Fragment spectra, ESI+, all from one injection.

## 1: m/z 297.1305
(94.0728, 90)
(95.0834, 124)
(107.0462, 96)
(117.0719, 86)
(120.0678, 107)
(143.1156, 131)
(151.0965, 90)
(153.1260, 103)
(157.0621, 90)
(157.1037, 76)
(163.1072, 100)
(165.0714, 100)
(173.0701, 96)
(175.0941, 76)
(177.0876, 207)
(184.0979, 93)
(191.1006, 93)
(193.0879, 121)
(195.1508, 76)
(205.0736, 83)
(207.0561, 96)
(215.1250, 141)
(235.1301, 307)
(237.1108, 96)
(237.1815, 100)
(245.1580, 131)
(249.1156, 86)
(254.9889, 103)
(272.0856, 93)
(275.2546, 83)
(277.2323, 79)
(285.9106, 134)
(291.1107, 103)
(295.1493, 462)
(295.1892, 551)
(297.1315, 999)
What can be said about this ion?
Tentative composition C13H22NaO6+. This scan alone may not settle the call. Elutes at 170 s.

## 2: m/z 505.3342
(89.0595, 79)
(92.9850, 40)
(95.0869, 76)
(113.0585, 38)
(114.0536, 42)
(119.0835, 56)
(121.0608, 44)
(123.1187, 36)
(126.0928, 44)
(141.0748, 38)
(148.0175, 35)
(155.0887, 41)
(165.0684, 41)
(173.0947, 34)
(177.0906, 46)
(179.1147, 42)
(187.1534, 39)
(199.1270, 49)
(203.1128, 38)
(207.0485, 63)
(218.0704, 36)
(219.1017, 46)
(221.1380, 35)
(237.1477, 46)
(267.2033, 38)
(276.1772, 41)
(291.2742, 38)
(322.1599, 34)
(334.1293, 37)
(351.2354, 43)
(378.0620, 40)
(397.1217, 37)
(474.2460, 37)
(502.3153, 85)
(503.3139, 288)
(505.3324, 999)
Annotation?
The ion is C24H50NaO9+. This ion alone may not settle the call. Elutes at 171 s.

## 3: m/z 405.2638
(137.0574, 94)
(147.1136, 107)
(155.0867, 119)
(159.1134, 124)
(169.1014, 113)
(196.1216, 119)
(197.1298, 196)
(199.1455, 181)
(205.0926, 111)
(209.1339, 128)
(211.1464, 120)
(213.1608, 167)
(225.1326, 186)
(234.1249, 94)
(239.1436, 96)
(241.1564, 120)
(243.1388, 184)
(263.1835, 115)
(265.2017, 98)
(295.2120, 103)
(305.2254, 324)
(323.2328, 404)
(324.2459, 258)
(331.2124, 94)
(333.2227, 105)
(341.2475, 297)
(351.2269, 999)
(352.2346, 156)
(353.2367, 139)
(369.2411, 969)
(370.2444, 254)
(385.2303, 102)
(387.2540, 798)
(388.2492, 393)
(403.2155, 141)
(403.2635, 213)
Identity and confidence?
The ion is C24H37O5+. This scan alone may not settle the call. Elutes at 173 s.

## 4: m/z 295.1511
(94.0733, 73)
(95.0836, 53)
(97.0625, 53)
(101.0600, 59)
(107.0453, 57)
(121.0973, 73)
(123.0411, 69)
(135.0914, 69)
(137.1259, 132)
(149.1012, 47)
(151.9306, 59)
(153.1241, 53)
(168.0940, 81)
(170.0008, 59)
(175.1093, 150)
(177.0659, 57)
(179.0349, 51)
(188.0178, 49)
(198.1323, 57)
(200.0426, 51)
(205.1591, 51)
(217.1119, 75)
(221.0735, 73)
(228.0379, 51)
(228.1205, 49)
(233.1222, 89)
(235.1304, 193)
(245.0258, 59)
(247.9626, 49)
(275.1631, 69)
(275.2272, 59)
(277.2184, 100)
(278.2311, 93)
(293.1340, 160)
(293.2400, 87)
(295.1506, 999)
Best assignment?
Tentative composition C14H24NaO5+. Elutes at 173 s.

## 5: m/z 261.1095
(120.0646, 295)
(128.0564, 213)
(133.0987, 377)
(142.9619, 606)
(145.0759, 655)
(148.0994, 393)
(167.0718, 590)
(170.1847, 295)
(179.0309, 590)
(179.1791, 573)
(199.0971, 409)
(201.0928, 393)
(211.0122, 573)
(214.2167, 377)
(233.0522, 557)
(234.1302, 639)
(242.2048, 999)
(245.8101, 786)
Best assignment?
Tentative composition C13H18NaO4+. This scan alone may not settle the call. Elutes at 173 s.

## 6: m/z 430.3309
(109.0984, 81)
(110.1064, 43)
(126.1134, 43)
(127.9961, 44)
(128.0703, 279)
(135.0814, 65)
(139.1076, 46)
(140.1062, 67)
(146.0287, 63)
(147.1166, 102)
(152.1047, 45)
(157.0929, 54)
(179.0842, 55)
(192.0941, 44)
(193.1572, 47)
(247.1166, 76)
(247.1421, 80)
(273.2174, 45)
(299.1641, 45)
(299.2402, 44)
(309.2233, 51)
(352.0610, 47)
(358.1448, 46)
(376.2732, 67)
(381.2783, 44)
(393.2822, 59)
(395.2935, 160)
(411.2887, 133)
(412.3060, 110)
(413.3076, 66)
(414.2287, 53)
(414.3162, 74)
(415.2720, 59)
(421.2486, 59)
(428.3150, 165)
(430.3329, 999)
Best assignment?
Precursor loses H2O + NH3 to 395.2935. Formula candidates: C27H44NO3+, score 0.69. The first would be C27H43NO3 as [M+H]+. Under C27H44NO3+: peaks explained: 395.2935 C27H39O2+, 381.2783 C26H37O2+, 193.1572 C13H21O+, 179.0842 C14H11+, 147.1166 C11H15+, 140.1062 C8H14NO+, 128.0703 C6H10NO2+. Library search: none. Elutes at 174 s.

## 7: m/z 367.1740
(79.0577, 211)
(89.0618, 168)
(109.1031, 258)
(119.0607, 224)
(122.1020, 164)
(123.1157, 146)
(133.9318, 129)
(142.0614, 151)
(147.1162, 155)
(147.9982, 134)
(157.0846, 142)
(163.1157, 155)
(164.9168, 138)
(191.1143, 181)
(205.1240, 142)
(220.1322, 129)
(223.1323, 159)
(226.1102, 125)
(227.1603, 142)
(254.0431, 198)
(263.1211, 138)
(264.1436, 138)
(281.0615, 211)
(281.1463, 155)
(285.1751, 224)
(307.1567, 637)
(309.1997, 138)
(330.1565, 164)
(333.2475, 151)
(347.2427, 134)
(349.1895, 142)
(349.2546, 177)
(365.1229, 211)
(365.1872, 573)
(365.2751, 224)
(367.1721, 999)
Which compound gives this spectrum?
Tentative composition C17H28NaO7+. This scan alone may not settle the call. Some main peaks are unassigned, so the spectrum may be mixed. Elutes at 175 s.

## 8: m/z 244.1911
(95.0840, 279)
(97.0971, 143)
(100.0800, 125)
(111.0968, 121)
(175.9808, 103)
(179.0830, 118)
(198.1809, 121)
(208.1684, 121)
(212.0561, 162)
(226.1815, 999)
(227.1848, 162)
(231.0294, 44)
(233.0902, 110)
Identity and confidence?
C13H26NO3+; most likely C13H25NO3 as [M+H]+. No structure assigned. Some main peaks are unassigned, so the spectrum may be mixed. Elutes at 176 s.

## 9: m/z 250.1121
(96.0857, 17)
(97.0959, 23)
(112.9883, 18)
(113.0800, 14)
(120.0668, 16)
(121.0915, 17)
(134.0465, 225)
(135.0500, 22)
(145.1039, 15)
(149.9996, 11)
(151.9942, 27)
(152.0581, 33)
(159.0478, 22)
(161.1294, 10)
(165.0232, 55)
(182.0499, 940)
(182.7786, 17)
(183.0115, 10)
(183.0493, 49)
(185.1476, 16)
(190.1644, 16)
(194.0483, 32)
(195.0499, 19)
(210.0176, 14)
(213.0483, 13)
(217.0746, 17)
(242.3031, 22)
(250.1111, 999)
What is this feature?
Tentative composition C11H16N5S+. This scan alone may not settle the call. Confidence 0.70. Elutes at 179 s.
Assigned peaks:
  m/z 134.0465 C5H4N5+
  m/z 165.0232 C6H5N4S+
  m/z 182.0499 C6H8N5S+
  m/z 250.1111 precursor
Candidates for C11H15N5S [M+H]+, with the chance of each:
  26% N-(3-methylbut-2-enyl)-2-methylsulfanyl-7H-purin-6-amine, CSc1nc(NCC=C(C)C)c2[nH]cnc2n1
  74% something else

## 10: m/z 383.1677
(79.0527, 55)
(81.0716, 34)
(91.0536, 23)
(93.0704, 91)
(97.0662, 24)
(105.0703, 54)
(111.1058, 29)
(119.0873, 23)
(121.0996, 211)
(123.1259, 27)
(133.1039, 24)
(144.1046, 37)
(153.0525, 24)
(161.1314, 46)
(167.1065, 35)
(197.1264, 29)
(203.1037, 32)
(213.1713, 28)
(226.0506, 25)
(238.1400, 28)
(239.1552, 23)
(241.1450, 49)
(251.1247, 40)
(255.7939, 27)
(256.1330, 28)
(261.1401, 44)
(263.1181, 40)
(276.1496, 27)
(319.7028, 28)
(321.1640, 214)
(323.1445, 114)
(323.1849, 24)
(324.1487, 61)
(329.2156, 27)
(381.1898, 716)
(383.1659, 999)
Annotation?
Tentative composition C17H28NaO8+. This scan alone may not settle the call. Elutes at 180 s.

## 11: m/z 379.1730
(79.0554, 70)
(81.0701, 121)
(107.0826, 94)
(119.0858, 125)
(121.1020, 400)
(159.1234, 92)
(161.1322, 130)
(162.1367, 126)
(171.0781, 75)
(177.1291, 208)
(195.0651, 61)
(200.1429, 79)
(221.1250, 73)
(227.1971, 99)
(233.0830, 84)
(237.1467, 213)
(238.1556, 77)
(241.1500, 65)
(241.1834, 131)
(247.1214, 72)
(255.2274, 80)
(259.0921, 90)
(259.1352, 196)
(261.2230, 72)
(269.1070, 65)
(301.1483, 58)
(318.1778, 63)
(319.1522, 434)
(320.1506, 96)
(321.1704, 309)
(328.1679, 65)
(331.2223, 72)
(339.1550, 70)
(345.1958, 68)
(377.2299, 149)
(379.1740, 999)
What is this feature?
Precursor loses C2H4O2 to 319.1522. By mass alone: 161.1322 C12H17+, 159.1234 C6H15N4O+, 119.0858 C9H11+, 81.0701 C6H9+. Formula: undetermined. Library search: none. Elutes at 180 s.

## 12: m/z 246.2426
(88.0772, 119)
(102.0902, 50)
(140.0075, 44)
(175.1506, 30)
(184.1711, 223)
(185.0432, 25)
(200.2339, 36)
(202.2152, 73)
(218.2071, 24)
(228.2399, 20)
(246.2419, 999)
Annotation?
The ion is C14H32NO2+. Elutes at 183 s.

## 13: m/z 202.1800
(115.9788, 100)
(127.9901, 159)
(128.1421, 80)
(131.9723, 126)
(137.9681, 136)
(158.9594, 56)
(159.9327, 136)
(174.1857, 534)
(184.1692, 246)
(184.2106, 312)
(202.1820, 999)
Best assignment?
C11H24NO2+; most likely C11H23NO2 as [M+H]+. No structure assigned. Elutes at 183 s.

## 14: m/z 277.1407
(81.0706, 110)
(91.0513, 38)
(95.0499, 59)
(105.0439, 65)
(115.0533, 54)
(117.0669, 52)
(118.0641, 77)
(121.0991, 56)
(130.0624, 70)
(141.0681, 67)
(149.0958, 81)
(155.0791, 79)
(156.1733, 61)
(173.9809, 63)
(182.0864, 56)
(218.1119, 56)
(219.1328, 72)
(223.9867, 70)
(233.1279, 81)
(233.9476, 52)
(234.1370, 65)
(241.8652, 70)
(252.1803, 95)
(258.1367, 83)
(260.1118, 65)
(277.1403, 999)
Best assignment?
The ion is C14H22NaO4+. This ion alone may not settle the call. Elutes at 183 s.

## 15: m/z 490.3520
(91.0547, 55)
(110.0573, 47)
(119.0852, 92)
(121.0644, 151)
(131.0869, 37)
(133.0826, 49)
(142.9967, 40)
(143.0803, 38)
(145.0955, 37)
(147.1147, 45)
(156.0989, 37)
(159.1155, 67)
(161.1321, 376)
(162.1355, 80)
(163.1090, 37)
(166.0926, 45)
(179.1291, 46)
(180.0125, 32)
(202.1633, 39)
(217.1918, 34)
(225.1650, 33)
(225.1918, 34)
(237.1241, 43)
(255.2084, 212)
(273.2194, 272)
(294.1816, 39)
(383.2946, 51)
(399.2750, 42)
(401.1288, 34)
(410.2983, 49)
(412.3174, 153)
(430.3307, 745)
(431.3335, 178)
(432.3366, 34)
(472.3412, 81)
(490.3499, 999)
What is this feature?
C29H48NO5+; most likely C29H47NO5 as [M+H]+. No structure assigned. Class: Steroids and steroid derivatives. Confidence 0.87. Elutes at 184 s.
Assigned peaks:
  m/z 91.0547 C7H7+
  m/z 119.0852 C9H11+
  m/z 121.0644 C8H9O+
  m/z 142.9967 C5H3O5+
  m/z 159.1155 C12H15+
  m/z 161.1321 C12H17+
  m/z 273.2194 C19H29O+
  m/z 383.2946 C26H39O2+
  m/z 430.3307 C27H44NO3+
  m/z 472.3412 C29H46NO4+
  m/z 490.3499 precursor
Candidates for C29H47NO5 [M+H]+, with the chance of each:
  15% CC(=O)OC1CC(CO)CNC12OC1CC3C4CCC5CC(O)CCC5(C)C4CCC3(C)C1C2C (in silico)
  3% CC(=O)OC1CCC2(C)C(CCC3C2CCC2(C)C3CC3OC4(NCC(CO)CC4O)C(C)C32)C1 (in silico)
  82% something else

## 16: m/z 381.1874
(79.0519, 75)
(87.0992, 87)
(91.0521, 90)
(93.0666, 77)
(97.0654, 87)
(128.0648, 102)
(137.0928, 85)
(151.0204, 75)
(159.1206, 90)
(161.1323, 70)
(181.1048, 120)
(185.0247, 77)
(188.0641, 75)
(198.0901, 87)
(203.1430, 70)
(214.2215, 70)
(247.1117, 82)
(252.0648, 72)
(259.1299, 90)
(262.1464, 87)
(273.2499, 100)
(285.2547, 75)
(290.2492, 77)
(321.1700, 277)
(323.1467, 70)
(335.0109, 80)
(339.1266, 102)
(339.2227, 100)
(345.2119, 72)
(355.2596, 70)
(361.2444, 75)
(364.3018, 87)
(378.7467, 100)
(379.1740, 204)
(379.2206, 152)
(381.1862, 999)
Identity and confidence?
Tentative composition C18H30NaO7+. This scan alone may not settle the call. Elutes at 185 s.

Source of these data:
Organism: Homo sapiens
Mass spectrometer: maXis
Preparation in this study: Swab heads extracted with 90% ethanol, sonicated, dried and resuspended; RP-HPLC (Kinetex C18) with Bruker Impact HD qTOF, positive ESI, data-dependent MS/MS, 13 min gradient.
This injection: method: RP C18 LC-MS/MS positive, maXis qTOF; material: feces (swab extract); extract: 90% ethanol
Title: AMG 500 antibiotics 09222016
Tags: Fecal, American Gut, antibiotic
MassIVE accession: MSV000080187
